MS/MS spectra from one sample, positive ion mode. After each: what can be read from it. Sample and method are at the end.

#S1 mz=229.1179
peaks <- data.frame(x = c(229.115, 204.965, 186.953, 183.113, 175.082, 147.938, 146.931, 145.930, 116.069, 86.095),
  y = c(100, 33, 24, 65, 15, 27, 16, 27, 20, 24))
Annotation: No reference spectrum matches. Formula: undetermined. Losses from the precursor: CH2O2 to 183.113. Low-mass fragments fit 116.069 C5H10NO2+, 86.095 C5H12N+. RT 1.6 min.

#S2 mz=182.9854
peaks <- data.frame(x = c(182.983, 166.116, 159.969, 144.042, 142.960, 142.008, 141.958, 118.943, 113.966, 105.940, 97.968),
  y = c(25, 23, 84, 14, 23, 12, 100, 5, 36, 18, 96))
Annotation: Reads as inorganic or metal-containing ion. RT 1.7 min.

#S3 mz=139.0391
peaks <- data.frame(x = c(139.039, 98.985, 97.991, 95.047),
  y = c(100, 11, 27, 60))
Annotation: Composition C7H7O3+; not identified further. This scan alone may not settle the call. RT 1.7 min.

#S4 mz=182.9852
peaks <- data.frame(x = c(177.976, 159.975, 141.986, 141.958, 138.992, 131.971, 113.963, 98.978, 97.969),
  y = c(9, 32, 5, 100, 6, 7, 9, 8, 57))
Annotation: Reads as iron adduct ion (FeC5H7N2O2+). RT 1.7 min.

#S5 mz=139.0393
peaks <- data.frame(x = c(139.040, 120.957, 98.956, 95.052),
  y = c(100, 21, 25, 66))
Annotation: Tentative composition C7H7O3+. RT 1.7 min.

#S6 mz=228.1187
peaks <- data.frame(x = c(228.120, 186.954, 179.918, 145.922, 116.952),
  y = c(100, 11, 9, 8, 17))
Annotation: Tentative composition C9H19NNaO4+. Another ion of the same compound would help confirm this. RT 1.9 min.

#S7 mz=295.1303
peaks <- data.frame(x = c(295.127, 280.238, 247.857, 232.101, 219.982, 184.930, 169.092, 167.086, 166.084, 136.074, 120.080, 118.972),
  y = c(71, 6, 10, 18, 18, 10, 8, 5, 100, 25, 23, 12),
  ion = c("precursor", NA, NA, NA, NA, NA, NA, NA, NA, NA, "C8H10N+ (loss of C6H9NO5)", NA))
Annotation: Tentatively Glutamylphenylalanine, NC(CCC(=O)NC(Cc1ccccc1)C(=O)O)C(=O)O (C14H18N2O5, [M+H]+). RT 2.0 min.
Possible structures for C14H18N2O5 [M+H]+ (probability): Glutamylphenylalanine, NC(CCC(=O)NC(Cc1ccccc1)C(=O)O)C(=O)O: 0.61; 4-amino-4-[(1-carboxy-2-phenylethyl)carbamoyl]butanoic acid, NC(CCC(=O)O)C(=O)NC(Cc1ccccc1)C(=O)O: 0.04; 2-amino-5-[N-(1-carboxyethyl)anilino]-5-oxopentanoic acid, CC(C(=O)O)N(C(=O)CCC(N)C(=O)O)c1ccccc1: 0.03; not listed: 0.32

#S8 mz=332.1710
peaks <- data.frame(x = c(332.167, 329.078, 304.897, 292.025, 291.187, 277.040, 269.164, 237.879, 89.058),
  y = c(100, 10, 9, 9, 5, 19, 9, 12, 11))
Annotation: Tentative composition C13H27NNaO7+. Another ion of the same compound would help confirm this. RT 2.0 min.

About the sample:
Instrument: maXis
Preparation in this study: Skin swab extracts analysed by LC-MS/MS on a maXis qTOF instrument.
This injection: run type: pooled QC
Study: skin swabs
Tags: skin swabs, lesions
MassIVE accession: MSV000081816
